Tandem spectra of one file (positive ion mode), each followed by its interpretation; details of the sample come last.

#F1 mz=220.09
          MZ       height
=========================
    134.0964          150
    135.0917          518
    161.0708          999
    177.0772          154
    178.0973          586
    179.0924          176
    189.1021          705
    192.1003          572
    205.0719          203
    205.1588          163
Low-mass fragments fit 135.0917 C8H11N2+, 134.0964 C9H12N+. It comes off at 3.9 min.

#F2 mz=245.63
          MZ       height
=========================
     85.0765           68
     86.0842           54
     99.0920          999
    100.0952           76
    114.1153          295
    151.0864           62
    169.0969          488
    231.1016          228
No confident match or formula. It comes off at 3.9 min.

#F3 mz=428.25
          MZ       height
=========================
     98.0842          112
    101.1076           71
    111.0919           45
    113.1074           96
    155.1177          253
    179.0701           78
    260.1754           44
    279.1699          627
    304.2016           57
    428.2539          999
Low-mass fragments fit 113.1074 C6H13N2+, 111.0919 C6H11N2+, 101.1076 C5H13N2+. It comes off at 3.9 min.

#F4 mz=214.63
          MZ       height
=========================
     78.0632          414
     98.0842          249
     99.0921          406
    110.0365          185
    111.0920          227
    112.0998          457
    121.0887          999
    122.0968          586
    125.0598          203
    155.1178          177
Unassigned. It comes off at 4.0 min.

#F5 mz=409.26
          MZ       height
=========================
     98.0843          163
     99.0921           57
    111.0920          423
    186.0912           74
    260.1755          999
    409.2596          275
Low-mass fragments fit 111.0920 C6H11N2+, 99.0921 C5H11N2+. It comes off at 4.0 min.

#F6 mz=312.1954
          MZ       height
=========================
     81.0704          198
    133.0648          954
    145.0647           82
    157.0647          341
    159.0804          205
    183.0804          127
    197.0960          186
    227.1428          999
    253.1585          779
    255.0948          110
Low-mass fragments fit 81.0704 C6H9+. It comes off at 4.0 min.

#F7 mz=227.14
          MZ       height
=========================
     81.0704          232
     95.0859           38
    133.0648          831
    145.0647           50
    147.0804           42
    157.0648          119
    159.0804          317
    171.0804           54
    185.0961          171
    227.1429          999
Low-mass fragments fit 81.0704 C6H9+. It comes off at 4.0 min.

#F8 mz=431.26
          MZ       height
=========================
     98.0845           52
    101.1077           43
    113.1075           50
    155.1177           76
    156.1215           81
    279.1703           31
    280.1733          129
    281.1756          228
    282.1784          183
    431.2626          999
Low-mass fragments fit 113.1075 C6H13N2+, 101.1077 C5H13N2+. It comes off at 4.0 min.

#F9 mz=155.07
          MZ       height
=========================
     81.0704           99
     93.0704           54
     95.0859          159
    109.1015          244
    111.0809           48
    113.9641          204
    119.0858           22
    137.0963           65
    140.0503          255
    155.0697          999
Low-mass fragments fit 95.0859 C7H11+, 93.0704 C7H9+, 81.0704 C6H9+. It comes off at 4.0 min.

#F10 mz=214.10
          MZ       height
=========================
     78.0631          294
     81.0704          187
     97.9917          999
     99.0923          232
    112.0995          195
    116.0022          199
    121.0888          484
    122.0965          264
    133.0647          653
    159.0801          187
Low-mass fragments fit 122.0965 C8H12N+, 99.0923 C5H11N2+, 81.0704 C6H9+. It comes off at 4.0 min.

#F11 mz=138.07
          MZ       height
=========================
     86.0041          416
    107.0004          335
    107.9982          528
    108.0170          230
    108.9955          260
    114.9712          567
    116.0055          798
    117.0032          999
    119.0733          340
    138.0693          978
Unassigned. It comes off at 4.0 min.

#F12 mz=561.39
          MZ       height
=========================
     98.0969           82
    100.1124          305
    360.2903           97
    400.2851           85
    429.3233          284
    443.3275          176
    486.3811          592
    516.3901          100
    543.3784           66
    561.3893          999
Low-mass fragments fit 100.1124 C6H14N+, 98.0969 C6H12N+. It comes off at 4.0 min.

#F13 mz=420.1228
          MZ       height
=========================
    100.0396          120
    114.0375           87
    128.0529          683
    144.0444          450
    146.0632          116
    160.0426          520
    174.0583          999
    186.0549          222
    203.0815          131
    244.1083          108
Low-mass fragments fit 100.0396 C4H6NO2+. It comes off at 4.1 min.

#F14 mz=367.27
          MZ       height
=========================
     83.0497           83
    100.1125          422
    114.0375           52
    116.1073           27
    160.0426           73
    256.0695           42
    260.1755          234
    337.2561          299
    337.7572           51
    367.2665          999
Low-mass fragments fit 116.1073 C6H14NO+, 100.1125 C6H14N+, 83.0497 C5H7O+. It comes off at 4.1 min.

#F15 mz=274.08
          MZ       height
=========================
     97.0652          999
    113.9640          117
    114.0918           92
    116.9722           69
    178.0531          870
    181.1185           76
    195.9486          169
Low-mass fragments fit 97.0652 C6H9O+. It comes off at 4.1 min.

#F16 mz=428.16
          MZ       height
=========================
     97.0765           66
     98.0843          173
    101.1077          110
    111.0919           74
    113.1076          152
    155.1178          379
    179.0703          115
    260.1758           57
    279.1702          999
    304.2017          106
Low-mass fragments fit 113.1076 C6H13N2+, 111.0919 C6H11N2+, 101.1077 C5H13N2+. It comes off at 4.1 min.

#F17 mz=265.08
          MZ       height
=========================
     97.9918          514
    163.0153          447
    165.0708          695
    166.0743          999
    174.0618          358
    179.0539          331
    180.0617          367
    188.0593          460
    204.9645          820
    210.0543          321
Not annotated. It comes off at 4.1 min.

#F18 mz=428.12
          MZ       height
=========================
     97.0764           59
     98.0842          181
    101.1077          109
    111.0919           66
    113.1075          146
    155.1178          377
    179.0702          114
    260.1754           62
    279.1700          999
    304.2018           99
Low-mass fragments fit 113.1075 C6H13N2+, 111.0919 C6H11N2+, 101.1077 C5H13N2+. It comes off at 4.1 min.

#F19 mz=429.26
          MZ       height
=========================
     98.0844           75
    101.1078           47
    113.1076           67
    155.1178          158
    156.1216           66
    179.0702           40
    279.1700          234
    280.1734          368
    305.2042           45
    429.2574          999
Low-mass fragments fit 113.1076 C6H13N2+, 101.1078 C5H13N2+. It comes off at 4.1 min.

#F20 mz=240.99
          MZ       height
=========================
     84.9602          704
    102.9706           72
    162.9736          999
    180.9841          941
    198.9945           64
Likely inorganic or metal-containing ion. It comes off at 4.1 min.

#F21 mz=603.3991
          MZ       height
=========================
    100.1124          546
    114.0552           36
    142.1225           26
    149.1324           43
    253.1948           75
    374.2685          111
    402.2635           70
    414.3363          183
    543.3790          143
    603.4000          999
Low-mass fragments fit 149.1324 C11H17+, 114.0552 C5H8NO2+, 100.1124 C6H14N+. It comes off at 4.2 min.

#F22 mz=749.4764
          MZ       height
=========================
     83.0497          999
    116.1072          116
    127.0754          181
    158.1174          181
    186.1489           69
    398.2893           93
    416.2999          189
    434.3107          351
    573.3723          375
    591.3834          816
Low-mass fragments fit 83.0497 C5H7O+. It comes off at 4.2 min.

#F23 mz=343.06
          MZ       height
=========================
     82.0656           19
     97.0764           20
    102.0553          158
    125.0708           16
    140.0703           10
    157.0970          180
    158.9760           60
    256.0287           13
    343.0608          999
Low-mass fragments fit 102.0553 C4H8NO2+, 97.0764 C5H9N2+, 82.0656 C5H8N+. It comes off at 4.2 min.

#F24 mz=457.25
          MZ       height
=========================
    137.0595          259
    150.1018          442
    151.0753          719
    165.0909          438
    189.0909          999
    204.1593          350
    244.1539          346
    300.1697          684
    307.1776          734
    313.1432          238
Low-mass fragments fit 150.1018 C8H12N3+. It comes off at 4.2 min.

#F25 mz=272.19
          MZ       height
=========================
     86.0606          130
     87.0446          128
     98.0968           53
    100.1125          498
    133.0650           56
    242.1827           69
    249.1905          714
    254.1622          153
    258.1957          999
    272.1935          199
Low-mass fragments fit 100.1125 C6H14N+, 98.0968 C6H12N+. It comes off at 4.2 min.

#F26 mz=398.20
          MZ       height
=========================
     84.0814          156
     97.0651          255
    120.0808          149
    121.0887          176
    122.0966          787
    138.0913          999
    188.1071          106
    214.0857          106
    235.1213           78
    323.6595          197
Low-mass fragments fit 122.0966 C8H12N+, 97.0651 C6H9O+, 84.0814 C5H10N+. Often a marker: 84.0814 (lysine or pipecolate immonium); isomers are possible. It comes off at 4.2 min.

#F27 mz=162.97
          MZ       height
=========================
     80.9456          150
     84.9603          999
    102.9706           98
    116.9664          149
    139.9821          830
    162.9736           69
Likely inorganic or metal-containing ion. It comes off at 4.2 min.

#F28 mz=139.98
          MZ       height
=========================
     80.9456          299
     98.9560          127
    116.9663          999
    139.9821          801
Likely inorganic or metal-containing ion. It comes off at 4.2 min.

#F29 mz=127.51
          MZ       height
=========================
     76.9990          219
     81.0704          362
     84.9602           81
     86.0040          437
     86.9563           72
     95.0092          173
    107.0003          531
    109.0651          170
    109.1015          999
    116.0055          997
No annotation. It comes off at 4.2 min.

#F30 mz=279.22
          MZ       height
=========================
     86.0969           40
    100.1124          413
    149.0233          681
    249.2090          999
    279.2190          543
Low-mass fragments fit 100.1124 C6H14N+. It comes off at 4.2 min.

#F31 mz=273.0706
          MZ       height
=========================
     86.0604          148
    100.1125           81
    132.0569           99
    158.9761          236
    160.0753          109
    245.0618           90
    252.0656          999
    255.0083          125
Low-mass fragments fit 86.0604 C4H8NO+. It comes off at 4.2 min.

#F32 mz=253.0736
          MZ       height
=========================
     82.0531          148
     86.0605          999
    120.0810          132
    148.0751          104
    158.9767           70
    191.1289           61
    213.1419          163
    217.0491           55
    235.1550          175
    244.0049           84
Low-mass fragments fit 120.0810 C8H10N+, 86.0605 C4H8NO+. It comes off at 4.2 min.

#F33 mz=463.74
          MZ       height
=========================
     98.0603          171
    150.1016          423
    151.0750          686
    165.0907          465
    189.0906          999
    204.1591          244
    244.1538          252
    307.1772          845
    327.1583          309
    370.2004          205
Low-mass fragments fit 98.0603 C5H8NO+. It comes off at 4.3 min.

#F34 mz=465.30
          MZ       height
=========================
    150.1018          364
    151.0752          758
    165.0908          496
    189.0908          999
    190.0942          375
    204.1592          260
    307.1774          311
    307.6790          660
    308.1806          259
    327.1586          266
Low-mass fragments fit 150.1018 C8H12N3+. It comes off at 4.3 min.

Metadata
Instrument: Q Exactive
Sample: material: mixture of 137 standard compounds; run type: standard; dose: 10 uM; method: Q Exactive
Data set: 137 Standarts QE No Background
Accession: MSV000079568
